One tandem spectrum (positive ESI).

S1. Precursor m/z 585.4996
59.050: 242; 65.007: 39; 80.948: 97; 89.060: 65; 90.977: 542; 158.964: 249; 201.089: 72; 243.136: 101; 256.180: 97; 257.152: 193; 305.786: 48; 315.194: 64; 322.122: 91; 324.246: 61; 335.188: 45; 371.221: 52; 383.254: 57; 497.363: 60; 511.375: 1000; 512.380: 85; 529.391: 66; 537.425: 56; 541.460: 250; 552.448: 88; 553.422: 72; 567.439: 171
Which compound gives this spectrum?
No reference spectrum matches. Formula: undetermined. By mass alone: 89.060 C4H9O2+, 59.050 C3H7O+. RT = 70.6 min

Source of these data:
Species: Bathymodiolus brooksi
Mass spectrometer: Q Exactive
Preparation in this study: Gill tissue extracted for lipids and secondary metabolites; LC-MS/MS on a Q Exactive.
Sample: material: gill tissue
Project: Bathymodiolus comp
Repository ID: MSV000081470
